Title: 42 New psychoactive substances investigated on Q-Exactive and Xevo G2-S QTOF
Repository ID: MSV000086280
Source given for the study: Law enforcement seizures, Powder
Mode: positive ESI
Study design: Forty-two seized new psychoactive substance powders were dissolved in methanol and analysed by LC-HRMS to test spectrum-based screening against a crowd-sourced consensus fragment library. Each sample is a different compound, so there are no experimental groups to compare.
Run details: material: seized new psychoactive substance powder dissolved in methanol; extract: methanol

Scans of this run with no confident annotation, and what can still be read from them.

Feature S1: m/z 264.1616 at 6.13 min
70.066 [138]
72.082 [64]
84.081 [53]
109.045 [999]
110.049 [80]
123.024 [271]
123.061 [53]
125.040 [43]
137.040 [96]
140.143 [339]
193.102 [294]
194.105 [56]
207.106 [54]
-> Small ions: 140.143 C9H18N+, 84.081 C5H10N+, 72.082 C4H10N+, 70.066 C4H8N+.

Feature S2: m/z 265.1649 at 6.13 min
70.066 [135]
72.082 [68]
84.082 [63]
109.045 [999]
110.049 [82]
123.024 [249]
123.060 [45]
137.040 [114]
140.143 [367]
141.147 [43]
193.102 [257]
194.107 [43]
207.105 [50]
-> Small ions: 140.143 C9H18N+, 84.082 C5H10N+, 72.082 C4H10N+, 70.066 C4H8N+.

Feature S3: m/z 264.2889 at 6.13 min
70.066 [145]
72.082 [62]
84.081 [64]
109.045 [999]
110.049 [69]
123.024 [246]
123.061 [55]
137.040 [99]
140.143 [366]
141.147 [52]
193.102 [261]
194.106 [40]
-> Not annotated.

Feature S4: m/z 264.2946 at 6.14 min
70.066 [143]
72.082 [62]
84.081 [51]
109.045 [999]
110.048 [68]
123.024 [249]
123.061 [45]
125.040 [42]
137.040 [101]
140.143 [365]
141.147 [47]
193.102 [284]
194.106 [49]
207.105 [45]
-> Unknown.

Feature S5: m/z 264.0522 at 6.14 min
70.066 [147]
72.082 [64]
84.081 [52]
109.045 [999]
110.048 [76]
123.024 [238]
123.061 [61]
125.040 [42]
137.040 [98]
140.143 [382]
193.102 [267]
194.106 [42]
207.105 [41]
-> Small ions: 84.081 C5H10N+, 72.082 C4H10N+, 70.066 C4H8N+.

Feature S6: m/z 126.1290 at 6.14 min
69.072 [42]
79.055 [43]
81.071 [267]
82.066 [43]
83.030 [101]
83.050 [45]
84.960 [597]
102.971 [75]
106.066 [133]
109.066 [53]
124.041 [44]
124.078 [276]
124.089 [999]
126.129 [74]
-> Best ion formula, uncertain: C8H16N+. Much of the strong signal is not assigned to this ion.

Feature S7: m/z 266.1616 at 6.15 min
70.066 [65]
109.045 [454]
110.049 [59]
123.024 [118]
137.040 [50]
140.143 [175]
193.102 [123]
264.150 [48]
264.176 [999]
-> Small ions: 140.143 C9H18N+, 70.066 C4H8N+.

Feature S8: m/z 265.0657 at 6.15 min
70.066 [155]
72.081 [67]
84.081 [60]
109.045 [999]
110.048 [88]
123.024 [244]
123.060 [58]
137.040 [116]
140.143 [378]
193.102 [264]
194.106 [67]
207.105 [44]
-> Small ions: 84.081 C5H10N+, 70.066 C4H8N+.

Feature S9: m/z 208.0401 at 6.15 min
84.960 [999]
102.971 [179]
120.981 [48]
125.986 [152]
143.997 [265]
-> Reads as inorganic or metal-containing ion.

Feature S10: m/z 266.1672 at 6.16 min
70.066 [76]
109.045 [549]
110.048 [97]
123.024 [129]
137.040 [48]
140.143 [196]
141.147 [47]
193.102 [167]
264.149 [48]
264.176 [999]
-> Small ions: 140.143 C9H18N+, 70.066 C4H8N+.

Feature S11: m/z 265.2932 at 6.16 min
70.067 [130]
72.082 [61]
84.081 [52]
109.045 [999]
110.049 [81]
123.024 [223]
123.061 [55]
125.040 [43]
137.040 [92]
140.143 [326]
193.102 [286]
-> Unknown.

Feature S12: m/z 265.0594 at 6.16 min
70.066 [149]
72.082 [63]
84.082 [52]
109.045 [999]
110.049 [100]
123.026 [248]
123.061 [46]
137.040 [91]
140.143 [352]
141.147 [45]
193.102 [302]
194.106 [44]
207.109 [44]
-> Small ions: 84.082 C5H10N+, 72.082 C4H10N+, 70.066 C4H8N+.

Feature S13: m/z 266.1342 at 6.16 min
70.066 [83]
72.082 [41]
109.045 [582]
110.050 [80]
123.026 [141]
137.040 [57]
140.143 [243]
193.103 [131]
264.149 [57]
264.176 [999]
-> Small ions: 140.143 C9H18N+, 70.066 C4H8N+.

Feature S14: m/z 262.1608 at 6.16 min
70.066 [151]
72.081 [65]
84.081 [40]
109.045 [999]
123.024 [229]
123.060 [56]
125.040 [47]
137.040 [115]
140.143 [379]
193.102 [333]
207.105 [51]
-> Formula candidates: C16H21FNO+ 0.09. Small ions: 72.081 C4H10N+, 70.066 C4H8N+.

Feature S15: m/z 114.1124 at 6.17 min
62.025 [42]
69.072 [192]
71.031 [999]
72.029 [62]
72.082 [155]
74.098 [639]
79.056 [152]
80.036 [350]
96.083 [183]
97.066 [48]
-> No confident match or formula.

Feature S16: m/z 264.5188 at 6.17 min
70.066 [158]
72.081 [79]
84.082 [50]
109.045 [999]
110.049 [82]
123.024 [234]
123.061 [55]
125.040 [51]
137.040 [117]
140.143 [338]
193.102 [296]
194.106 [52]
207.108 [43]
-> No confident match or formula.

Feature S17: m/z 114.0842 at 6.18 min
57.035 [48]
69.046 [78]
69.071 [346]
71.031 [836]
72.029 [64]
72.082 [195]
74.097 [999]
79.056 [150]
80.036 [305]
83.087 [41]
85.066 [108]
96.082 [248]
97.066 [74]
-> No annotation.

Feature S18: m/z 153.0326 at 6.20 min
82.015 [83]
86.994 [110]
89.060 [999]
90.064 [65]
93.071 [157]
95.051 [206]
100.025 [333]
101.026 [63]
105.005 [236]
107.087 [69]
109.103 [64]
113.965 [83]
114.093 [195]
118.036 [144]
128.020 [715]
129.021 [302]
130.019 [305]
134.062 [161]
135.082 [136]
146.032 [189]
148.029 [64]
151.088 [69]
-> Small ions: 89.060 C4H9O2+.

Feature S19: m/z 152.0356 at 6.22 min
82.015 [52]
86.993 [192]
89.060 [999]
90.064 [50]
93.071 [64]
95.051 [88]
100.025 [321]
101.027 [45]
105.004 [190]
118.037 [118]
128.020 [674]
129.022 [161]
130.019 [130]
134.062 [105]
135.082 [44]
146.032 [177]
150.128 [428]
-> Small ions: 89.060 C4H9O2+.

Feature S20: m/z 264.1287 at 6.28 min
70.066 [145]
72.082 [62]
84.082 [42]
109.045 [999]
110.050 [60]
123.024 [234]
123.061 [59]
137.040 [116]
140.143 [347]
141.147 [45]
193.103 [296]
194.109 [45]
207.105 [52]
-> Small ions: 140.143 C9H18N+, 72.082 C4H10N+, 70.066 C4H8N+.

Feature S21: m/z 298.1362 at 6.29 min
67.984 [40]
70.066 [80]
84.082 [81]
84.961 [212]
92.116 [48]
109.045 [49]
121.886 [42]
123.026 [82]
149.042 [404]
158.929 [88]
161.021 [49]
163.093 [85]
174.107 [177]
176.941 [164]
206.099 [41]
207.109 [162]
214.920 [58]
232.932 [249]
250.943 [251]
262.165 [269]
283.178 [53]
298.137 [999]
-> Small ions: 84.082 C5H10N+, 70.066 C4H8N+.

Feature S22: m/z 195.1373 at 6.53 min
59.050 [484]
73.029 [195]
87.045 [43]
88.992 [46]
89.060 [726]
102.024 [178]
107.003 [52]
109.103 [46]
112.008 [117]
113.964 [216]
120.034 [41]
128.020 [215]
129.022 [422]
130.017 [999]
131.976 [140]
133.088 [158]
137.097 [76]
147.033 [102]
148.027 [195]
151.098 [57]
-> Ion C12H19O2+, likely [M+H]+ of C12H18O2; structure open. Much of the strong signal is not assigned to this ion.
